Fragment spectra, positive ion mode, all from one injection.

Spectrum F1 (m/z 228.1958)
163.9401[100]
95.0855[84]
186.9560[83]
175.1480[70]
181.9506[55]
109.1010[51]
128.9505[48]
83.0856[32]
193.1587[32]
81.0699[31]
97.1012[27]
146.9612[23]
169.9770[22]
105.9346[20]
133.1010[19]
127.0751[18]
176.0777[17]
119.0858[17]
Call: Likely inorganic or metal-containing ion. Retention time: 9.4 min.

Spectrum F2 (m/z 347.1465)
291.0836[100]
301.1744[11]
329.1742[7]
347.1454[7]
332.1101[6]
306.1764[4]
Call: Ion formula probably C17H24NaO6+. Retention time: 9.7 min.
Annotated peaks: 291.0836 = C13H16NaO6+ | 347.1454 = C17H24NaO6+ precursor

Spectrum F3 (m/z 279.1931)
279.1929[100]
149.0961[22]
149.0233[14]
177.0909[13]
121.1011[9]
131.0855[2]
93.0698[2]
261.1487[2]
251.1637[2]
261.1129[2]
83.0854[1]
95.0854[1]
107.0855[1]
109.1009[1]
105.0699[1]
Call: Ion C15H28NaO3+, likely [M+Na]+ of C15H28O3; structure open. Another ion of the same compound would help confirm this. Retention time: 9.7 min.
Annotated peaks: 83.0854 = C6H11+ | 93.0698 = C7H9+ | 95.0854 = C7H11+ | 105.0699 = C8H9+ | 107.0855 = C8H11+ | 109.1009 = C8H13+ | 121.1011 = C9H13+ | 131.0855 = C10H11+ | 149.0961 = C10H13O+ | 279.1929 = C15H28NaO3+ precursor

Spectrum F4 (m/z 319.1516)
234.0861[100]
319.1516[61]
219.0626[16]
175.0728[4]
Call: Ion C16H24NaO5+, likely [M+Na]+ of C16H24O5; structure open. Retention time: 9.6 min.
Annotated peaks: 175.0728 = C9H12NaO2+ | 219.0626 = C10H12NaO4+ | 234.0861 = C11H15NaO4+• | 319.1516 = C16H24NaO5+ precursor

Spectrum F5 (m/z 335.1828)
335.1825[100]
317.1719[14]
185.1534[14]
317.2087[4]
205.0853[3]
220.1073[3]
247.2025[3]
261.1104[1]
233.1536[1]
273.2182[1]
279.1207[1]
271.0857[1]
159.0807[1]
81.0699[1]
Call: Ion formula probably C17H28NaO5+. Another ion of the same compound would help confirm this. Retention time: 9.7 min.
Annotated peaks: 81.0699 = C6H9+ | 159.0807 = C11H11O+ | 185.1534 = C11H21O2+ | 233.1536 = C15H21O2+ | 247.2025 = C15H28NaO+ | 261.1104 = C13H18NaO4+ | 279.1207 = C13H20NaO5+ | 317.1719 = C17H26NaO4+ | 335.1825 = C17H28NaO5+ precursor

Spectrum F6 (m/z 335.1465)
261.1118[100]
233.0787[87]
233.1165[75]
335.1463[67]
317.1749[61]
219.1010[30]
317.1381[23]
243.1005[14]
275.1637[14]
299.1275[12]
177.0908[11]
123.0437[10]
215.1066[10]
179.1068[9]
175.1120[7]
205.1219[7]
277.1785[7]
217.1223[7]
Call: Ion formula probably C16H24NaO6+. This spectrum alone may not be enough to confirm it. Retention time: 9.5 min.
Annotated peaks: 123.0437 = C7H7O2+ | 175.1120 = C12H15O+ | 177.0908 = C11H13O2+ | 179.1068 = C11H15O2+ | 205.1219 = C13H17O2+ | 215.1066 = C14H15O2+ | 217.1223 = C14H17O2+ | 219.1010 = C13H15O3+ | 233.0787 = C11H14NaO4+ | 233.1165 = C14H17O3+ | 243.1005 = C15H15O3+ | 261.1118 = C15H17O4+ | 335.1463 = C16H24NaO6+ precursor

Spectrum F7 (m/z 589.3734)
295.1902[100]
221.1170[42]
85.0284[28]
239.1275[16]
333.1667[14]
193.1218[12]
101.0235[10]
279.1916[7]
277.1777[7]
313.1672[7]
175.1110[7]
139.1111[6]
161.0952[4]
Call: Ion formula probably C34H53O8+. Retention time: 9.6 min.
Annotated peaks: 85.0284 = C4H5O2+ | 101.0235 = C4H5O3+ | 139.1111 = C9H15O+ | 161.0952 = C11H13O+ | 175.1110 = C12H15O+ | 193.1218 = C12H17O2+ | 221.1170 = C13H17O3+ | 239.1275 = C13H19O4+ | 295.1902 = C17H27O4+

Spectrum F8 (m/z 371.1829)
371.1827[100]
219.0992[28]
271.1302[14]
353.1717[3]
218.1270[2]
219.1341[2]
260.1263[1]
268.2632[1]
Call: Ion formula probably C20H28NaO5+. Retention time: 9.8 min.
Annotated peaks: 219.0992 = C11H16NaO3+ | 271.1302 = C15H20NaO3+ | 353.1717 = C20H26NaO4+ | 371.1827 = C20H28NaO5+ precursor

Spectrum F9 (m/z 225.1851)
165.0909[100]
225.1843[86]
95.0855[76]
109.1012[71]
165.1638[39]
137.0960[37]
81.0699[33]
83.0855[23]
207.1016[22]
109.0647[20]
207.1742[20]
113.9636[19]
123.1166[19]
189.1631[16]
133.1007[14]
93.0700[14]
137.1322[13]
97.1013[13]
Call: Ion formula probably C14H25O2+. Retention time: 9.5 min.
Annotated peaks: 81.0699 = C6H9+ | 83.0855 = C6H11+ | 93.0700 = C7H9+ | 95.0855 = C7H11+ | 97.1013 = C7H13+ | 109.0647 = C7H9O+ | 109.1012 = C8H13+ | 123.1166 = C9H15+ | 137.0960 = C9H13O+ | 137.1322 = C10H17+ | 165.1638 = C12H21+ | 189.1631 = C14H21+ | 207.1742 = C14H23O+ | 225.1843 = C14H25O2+ precursor

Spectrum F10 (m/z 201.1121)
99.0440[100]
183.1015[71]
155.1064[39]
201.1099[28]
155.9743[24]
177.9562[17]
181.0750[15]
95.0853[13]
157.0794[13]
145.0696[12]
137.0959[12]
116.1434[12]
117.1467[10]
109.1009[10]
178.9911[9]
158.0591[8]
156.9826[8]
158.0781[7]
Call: Ion formula probably C10H17O4+. This spectrum alone may not be enough to confirm it. Retention time: 9.4 min.
Annotated peaks: 95.0853 = C7H11+ | 99.0440 = C5H7O2+ | 109.1009 = C8H13+ | 137.0959 = C9H13O+ | 155.1064 = C9H15O2+ | 183.1015 = C10H15O3+ | 201.1099 = C10H17O4+ precursor

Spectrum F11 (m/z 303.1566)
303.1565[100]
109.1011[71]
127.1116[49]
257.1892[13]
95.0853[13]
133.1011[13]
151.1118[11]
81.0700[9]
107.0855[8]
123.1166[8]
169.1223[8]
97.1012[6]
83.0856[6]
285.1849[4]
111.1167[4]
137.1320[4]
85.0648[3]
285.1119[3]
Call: Ion C16H24NaO4+, likely [M+Na]+ of C16H24O4; structure open. Another ion of the same compound would help confirm this. Retention time: 10.0 min.
Annotated peaks: 81.0700 = C6H9+ | 83.0856 = C6H11+ | 85.0648 = C5H9O+ | 95.0853 = C7H11+ | 97.1012 = C7H13+ | 107.0855 = C8H11+ | 109.1011 = C8H13+ | 111.1167 = C8H15+ | 123.1166 = C9H15+ | 127.1116 = C8H15O+ | 133.1011 = C10H13+ | 137.1320 = C10H17+ | 151.1118 = C10H15O+ | 169.1223 = C10H17O2+ | 303.1565 = C16H24NaO4+ precursor

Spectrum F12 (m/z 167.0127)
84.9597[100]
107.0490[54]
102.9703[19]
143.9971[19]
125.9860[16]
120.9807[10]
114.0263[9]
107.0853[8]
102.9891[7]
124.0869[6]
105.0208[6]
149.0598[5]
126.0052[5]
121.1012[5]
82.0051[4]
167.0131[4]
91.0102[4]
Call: Likely inorganic or metal-containing ion. A better scan would help confirm this. Retention time: 9.9 min.

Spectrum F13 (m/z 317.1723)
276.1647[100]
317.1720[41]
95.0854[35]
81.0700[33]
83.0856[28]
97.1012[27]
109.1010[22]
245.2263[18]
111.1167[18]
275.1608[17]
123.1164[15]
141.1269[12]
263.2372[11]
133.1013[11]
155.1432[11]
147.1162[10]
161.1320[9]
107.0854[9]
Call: The ion is C17H26NaO4+. Another ion of the same compound would help confirm this. Retention time: 10.0 min.
Annotated peaks: 81.0700 = C6H9+ | 83.0856 = C6H11+ | 95.0854 = C7H11+ | 97.1012 = C7H13+ | 107.0854 = C8H11+ | 109.1010 = C8H13+ | 111.1167 = C8H15+ | 123.1164 = C9H15+ | 133.1013 = C10H13+ | 141.1269 = C9H17O+ | 147.1162 = C11H15+ | 155.1432 = C10H19O+ | 161.1320 = C12H17+ | 275.1608 = C15H24NaO3+ | 317.1720 = C17H26NaO4+ precursor

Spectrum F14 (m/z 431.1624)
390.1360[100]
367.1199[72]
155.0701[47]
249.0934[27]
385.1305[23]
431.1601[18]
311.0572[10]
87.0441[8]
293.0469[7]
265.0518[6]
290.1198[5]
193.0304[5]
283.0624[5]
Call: Low-mass fragments fit 155.0701 C8H11O3+, 87.0441 C4H7O2+. Formula: undetermined. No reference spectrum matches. Retention time: 9.6 min.

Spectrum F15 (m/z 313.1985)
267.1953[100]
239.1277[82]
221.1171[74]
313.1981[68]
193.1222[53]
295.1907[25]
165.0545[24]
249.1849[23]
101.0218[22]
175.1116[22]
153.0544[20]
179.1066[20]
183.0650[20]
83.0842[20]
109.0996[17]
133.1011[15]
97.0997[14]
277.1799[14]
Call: The ion is C15H30NaO5+. Another ion of the same compound would help confirm this. Retention time: 9.7 min.

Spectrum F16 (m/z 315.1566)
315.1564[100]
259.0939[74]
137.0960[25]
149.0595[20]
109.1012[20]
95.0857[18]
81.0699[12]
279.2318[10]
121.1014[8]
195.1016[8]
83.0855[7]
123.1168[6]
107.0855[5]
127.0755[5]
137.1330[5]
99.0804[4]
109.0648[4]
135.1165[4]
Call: Ion formula probably C17H24NaO4+. Retention time: 9.9 min.
Annotated peaks: 81.0699 = C6H9+ | 83.0855 = C6H11+ | 95.0857 = C7H11+ | 99.0804 = C6H11O+ | 107.0855 = C8H11+ | 109.0648 = C7H9O+ | 109.1012 = C8H13+ | 121.1014 = C9H13+ | 123.1168 = C9H15+ | 127.0755 = C7H11O2+ | 135.1165 = C10H15+ | 137.0960 = C9H13O+ | 137.1330 = C10H17+ | 149.0595 = C9H9O2+ | 195.1016 = C11H15O3+ | 259.0939 = C13H16NaO4+ | 315.1564 = C17H24NaO4+ precursor

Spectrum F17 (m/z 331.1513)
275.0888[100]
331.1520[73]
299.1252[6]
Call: Ion C17H24NaO5+, likely [M+Na]+ of C17H24O5; structure open. Retention time: 9.6 min.
Annotated peaks: 275.0888 = C13H16NaO5+ | 299.1252 = C16H20NaO4+ | 331.1520 = C17H24NaO5+ precursor

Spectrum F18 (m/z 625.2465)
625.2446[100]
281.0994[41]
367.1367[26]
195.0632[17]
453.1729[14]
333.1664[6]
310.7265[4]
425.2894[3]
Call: Tentatively CC1CC(=O)OC(C)CC(=O)OC(C)CC(=O)OC(C)CC(=O)OC(C)CC(=O)OC(C)CC(=O)OC(C)CC(=O)O1 (C28H42O14, [M+Na]+). Likely class: Carboxylic acids and derivatives. Retention time: 10.0 min.
Candidates for C28H42O14 [M+Na]+, with the chance of each: CC1CC(=O)OC(C)CC(=O)OC(C)CC(=O)OC(C)CC(=O)OC(C)CC(=O)OC(C)CC(=O)OC(C)CC(=O)O1, p=0.57 | CCC1OC(=O)C(CC)OC(=O)C(CC)OC(=O)C(CC)OC(=O)C(CC)OC(=O)C(CC)OC(=O)C(CC)OC1=O, p=0.06 | not listed, p=0.37
Annotated peaks: 195.0632 = C8H12NaO4+ | 281.0994 = C12H18NaO6+ | 333.1664 = C17H26NaO5+ | 367.1367 = C16H24NaO8+ | 425.2894 = C24H41O6+ | 453.1729 = C20H30NaO10+ | 625.2446 = C28H42NaO14+ precursor

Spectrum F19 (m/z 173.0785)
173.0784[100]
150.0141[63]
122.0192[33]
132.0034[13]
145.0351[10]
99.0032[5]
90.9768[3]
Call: Ion formula probably C6H14NaO4+. This spectrum alone may not be enough to confirm it. Retention time: 9.4 min.

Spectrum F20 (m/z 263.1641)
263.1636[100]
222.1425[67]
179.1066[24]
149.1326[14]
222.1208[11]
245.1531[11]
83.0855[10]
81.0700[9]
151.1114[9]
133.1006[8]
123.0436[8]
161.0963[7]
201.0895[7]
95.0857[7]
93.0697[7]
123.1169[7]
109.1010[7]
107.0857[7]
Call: The ion is C16H23O3+. Retention time: 9.4 min.
Annotated peaks: 81.0700 = C6H9+ | 83.0855 = C6H11+ | 93.0697 = C7H9+ | 95.0857 = C7H11+ | 107.0857 = C8H11+ | 109.1010 = C8H13+ | 123.0436 = C7H7O2+ | 123.1169 = C9H15+ | 133.1006 = C10H13+ | 149.1326 = C11H17+ | 151.1114 = C10H15O+ | 161.0963 = C11H13O+ | 179.1066 = C11H15O2+ | 245.1531 = C16H21O2+ | 263.1636 = C16H23O3+ precursor

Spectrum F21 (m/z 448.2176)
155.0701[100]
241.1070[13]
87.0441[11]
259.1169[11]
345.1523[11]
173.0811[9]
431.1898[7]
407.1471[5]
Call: Tentatively CC1CC(=O)OC(C)CC(=O)OC(C)CC(=O)OC(C)CC(=O)OC(C)CC(=O)O1 (C20H30O10, [M+NH4]+). Retention time: 9.6 min.
Candidates for C20H30O10 [M+NH4]+, with the chance of each: CC1CC(=O)OC(C)CC(=O)OC(C)CC(=O)OC(C)CC(=O)OC(C)CC(=O)O1, p=0.66 | CCC1OC(=O)C(CC)OC(=O)C(CC)OC(=O)C(CC)OC(=O)C(CC)OC1=O, p=0.03 | not listed, p=0.31
Annotated peaks: 87.0441 = C4H7O2+ | 155.0701 = C8H11O3+ | 173.0811 = C8H13O4+ | 241.1070 = C12H17O5+ | 259.1169 = C12H19O6+ | 431.1898 = C20H31O10+

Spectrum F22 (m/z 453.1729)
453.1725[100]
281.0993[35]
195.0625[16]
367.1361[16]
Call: Tentatively CC1CC(=O)OC(C)CC(=O)OC(C)CC(=O)OC(C)CC(=O)OC(C)CC(=O)O1 (C20H30O10, [M+Na]+). Likely class: Carboxylic acids and derivatives. Retention time: 9.6 min.
Candidates for C20H30O10 [M+Na]+, with the chance of each: CC1CC(=O)OC(C)CC(=O)OC(C)CC(=O)OC(C)CC(=O)OC(C)CC(=O)O1, p=0.51 | CCC1OC(=O)C(CC)OC(=O)C(CC)OC(=O)C(CC)OC(=O)C(CC)OC1=O, p=0.04 | not listed, p=0.45
Annotated peaks: 195.0625 = C8H12NaO4+ | 281.0993 = C12H18NaO6+ | 367.1361 = C16H24NaO8+ | 453.1725 = C20H30NaO10+ precursor

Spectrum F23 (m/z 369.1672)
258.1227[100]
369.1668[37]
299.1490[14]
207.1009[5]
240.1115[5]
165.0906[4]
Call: Ion formula probably C20H26NaO5+. Retention time: 9.8 min.
Annotated peaks: 165.0906 = C10H13O2+ | 207.1009 = C12H15O3+ | 258.1227 = C14H19NaO3+• | 369.1668 = C20H26NaO5+ precursor

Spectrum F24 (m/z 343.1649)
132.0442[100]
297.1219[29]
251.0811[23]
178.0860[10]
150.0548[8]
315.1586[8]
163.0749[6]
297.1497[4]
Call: [M+H]+ of C19H22N2O4; a weak lead is CCOC(=O)Nc1ccccc1Cc1ccccc1NC(=O)OCC or something close to it. Likely class: Benzene and substituted derivatives. Retention time: 9.5 min.
Candidates for C19H22N2O4 [M+H]+, with the chance of each: CCOC(=O)Nc1ccccc1Cc1ccccc1NC(=O)OCC, p=0.32 | CCOC(=O)Nc1ccc(Cc2ccc(NC(=O)OCC)cc2)cc1, p=0.26 | CCOC(=O)Nc1ccc(Cc2ccccc2NC(=O)OCC)cc1, p=0.06 | not listed, p=0.36
Annotated peaks: 132.0442 = C8H6NO+ | 150.0548 = C8H8NO2+ | 163.0749 = C10H11O2+ | 178.0860 = C10H12NO2+

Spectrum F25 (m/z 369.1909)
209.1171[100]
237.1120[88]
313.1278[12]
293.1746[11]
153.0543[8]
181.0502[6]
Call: Ion formula probably C19H29O7+. Retention time: 9.4 min.
Annotated peaks: 153.0543 = C8H9O3+ | 181.0502 = C9H9O4+ | 209.1171 = C12H17O3+ | 237.1120 = C13H17O4+ | 293.1746 = C17H25O4+ | 313.1278 = C15H21O7+

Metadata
Mass spectrometer: Q Exactive
Run type: blank
Data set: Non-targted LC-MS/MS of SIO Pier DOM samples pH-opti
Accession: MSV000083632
